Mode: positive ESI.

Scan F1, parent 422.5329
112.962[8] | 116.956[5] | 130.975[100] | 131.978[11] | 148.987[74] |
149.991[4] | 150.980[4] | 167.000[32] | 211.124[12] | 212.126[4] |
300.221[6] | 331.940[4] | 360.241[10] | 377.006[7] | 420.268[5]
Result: Reads as inorganic or metal-containing ion. Retention 302 s.

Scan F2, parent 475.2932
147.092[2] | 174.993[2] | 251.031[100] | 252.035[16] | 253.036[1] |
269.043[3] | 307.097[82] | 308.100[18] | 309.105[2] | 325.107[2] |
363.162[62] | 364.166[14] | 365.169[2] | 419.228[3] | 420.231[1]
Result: Best ion formula, uncertain: C26H35N8O+. Another ion of the same compound would help confirm this. Much of the strong signal is not assigned to this ion. Retention 339 s.

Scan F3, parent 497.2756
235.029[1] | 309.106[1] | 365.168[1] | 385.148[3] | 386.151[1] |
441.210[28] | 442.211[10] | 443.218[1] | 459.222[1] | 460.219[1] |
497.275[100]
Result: Best ion formula, uncertain: C26H34N8NaO+. This scan alone may not settle the call. Retention 339 s.

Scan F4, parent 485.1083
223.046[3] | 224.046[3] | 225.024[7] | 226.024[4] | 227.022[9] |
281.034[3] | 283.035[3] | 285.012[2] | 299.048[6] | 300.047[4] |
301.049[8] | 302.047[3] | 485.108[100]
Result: Reads as siloxane background ion. This scan alone may not settle the call. Retention 347 s.

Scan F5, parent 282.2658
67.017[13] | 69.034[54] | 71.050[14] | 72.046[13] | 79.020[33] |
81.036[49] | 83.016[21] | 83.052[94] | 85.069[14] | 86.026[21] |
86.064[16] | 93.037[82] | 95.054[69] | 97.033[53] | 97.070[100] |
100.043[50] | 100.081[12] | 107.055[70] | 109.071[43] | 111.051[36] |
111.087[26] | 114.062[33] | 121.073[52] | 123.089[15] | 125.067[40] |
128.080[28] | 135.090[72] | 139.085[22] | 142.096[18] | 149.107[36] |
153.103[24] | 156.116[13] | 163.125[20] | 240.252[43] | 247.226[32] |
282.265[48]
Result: No confident formula. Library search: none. Retention 357 s.

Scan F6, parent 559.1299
73.011[2] C3H5S+ | 167.033[1] | 207.014[2] | 208.013[1] | 209.011[2] |
223.046[11] C6H9ClN6Na+ | 224.045[5] | 225.028[9] | 226.028[4] | 227.023[6] |
228.023[1] | 266.981[2] | 267.984[2] C11H7ClNO3S+ | 268.986[2] | 269.982[1] |
281.037[2] | 282.040[1] | 283.035[3] | 285.000[6] | 285.998[4] C9H4ClN6NaO2+• |
286.993[7] | 288.001[2] | 288.994[1] | 299.051[8] | 300.050[6] |
301.046[11] | 302.048[3] | 303.006[1] | 355.059[5] | 356.058[5] |
357.059[13] C22H13O3S+ | 358.060[6] | 359.052[2] | 373.091[2] | 375.070[1] |
559.129[100] C26H25ClN6NaO3S+ (precursor)
Result: Best ion formula, uncertain: C26H25ClN6NaO3S+. This scan alone may not settle the call. Retention 372 s.
Candidates for C26H25ClN6O3S [M+Na]+, with the chance of each: N#CCCN(C1CCCC1)S(=O)(=O)c1ccc(Nc2ncc3c(n2)-c2ccc(Cl)cc2NC(=O)C3)cc1 0.08; [C-]#[N+]CCN(C1CCCC1)S(=O)(=O)c1ccc(Nc2ncc3c(n2)-c2ccc(Cl)cc2NC(=O)C3)cc1 0.03; other 0.89

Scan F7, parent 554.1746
73.012[15] C3H5S+ | 91.026[3] | 149.020[3] | 167.033[5] | 207.014[10] |
208.011[2] | 223.045[92] | 224.048[23] | 225.026[74] C10H10ClN2S+ | 226.026[16] C10H9ClNO3+ |
227.020[12] | 266.985[18] | 267.984[5] | 268.962[4] | 281.038[23] |
282.042[6] | 283.033[4] | 284.995[70] C8H6ClN6O2S+ | 285.998[13] | 286.996[7] |
297.070[8] | 299.049[87] | 300.050[21] | 301.046[14] | 303.010[4] |
304.009[3] | 341.008[2] | 355.060[100] | 356.061[39] | 357.057[21] |
358.058[6] | 359.021[5] | 360.022[6] C16H11ClN3O3S+ | 371.093[15] | 372.090[4] |
373.078[5] C19H18ClN2O2S+
Result: Best ion formula, uncertain: C26H29ClN7O3S+. Another ion of the same compound would help confirm this. Retention 373 s.

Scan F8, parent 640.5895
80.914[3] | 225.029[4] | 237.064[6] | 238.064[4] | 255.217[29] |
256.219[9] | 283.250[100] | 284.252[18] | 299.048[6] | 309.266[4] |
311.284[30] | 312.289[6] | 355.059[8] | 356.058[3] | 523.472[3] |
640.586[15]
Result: Best ion formula, uncertain: C39H78NO5+. Retention 430 s.

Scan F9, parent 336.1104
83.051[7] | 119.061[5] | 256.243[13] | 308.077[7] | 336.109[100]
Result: Best ion formula, uncertain: C17H14N5O3+. This scan alone may not settle the call. Retention 447 s.

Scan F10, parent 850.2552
73.012[3] | 149.019[4] | 167.034[7] C8H7O4+ | 223.046[22] C7H11O8+ | 224.047[3] |
225.025[8] C6H9O9+ | 239.077[4] | 266.984[4] | 281.037[9] | 282.042[3] |
284.997[19] C6H7NO12+• | 285.996[5] | 297.067[8] | 299.050[35] | 300.051[7] |
301.045[6] | 341.008[8] | 342.006[3] | 355.060[100] | 356.061[36] C14H14NO10+ |
357.059[22] | 358.063[5] | 359.021[44] | 360.019[13] C12H10NO12+ | 361.017[6] |
371.093[35] C23H15O5+ | 372.095[9] | 373.073[8] | 415.029[4] | 429.082[20] C21H17O10+ |
430.084[10] | 431.083[8] C17H19O13+ | 445.113[8] C22H21O10+ | 446.113[4] C14H24NO15+ | 447.113[4] |
503.107[3]
Result: Best ion formula, uncertain: C42H44NO18+. Another ion of the same compound would help confirm this. Retention 455 s.

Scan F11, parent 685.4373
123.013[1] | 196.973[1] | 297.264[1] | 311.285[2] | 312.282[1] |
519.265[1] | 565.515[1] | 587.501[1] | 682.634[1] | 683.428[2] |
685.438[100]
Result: Ion formula C42H63NaO4P+; adduct and structure open. Another ion of the same compound would help confirm this. Retention 494 s.

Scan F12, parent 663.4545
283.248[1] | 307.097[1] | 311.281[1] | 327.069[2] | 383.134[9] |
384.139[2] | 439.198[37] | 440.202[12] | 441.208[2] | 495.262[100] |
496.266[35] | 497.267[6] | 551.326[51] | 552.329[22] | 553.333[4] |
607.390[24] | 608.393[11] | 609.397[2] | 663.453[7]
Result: Ion formula C42H64O4P+; adduct and structure open. This scan alone may not settle the call. Retention 502 s.

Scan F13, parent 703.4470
299.049[2] | 307.092[2] | 383.130[3] | 439.199[20] C24H33NaO4P+ | 495.261[100] |
496.267[11] | 551.269[2] | 551.326[96] C32H49NaO4P+ | 552.331[8] | 607.391[92] C38H56O4P+ (loss of C4H9NaO) |
608.388[5] | 663.455[52] C42H64O4P+ (loss of HNaO) | 664.460[4] | 685.438[2] | 701.408[8]
Result: Best ion formula, uncertain: C42H65NaO5P+. Retention 506 s.

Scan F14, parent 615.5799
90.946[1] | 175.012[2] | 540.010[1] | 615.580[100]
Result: Reads as inorganic or metal-containing ion. This scan alone may not settle the call. Retention 533 s.

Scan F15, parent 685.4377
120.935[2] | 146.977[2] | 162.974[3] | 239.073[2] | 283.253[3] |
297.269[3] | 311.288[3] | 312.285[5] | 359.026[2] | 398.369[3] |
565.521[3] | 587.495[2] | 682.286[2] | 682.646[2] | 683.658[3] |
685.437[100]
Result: Best ion formula, uncertain: C42H63NaO4P+. Another ion of the same compound would help confirm this. Retention 535 s.

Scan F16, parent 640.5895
90.944[7] | 158.943[3] | 255.217[35] | 256.219[4] | 283.250[100] |
284.254[31] | 285.257[2] | 309.311[3] | 310.298[6] | 311.283[28] |
312.283[9] | 313.286[4] | 327.326[6] C21H43O2+ | 343.213[2] | 638.574[2] |
640.586[22] C39H78NO5+ (precursor)
Result: Best ion formula, uncertain: C39H78NO5+. Retention 535 s.

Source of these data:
Acquired on: impact HD
This injection: run type: pooled QC
Study: Human Skin Microbiome Isolates
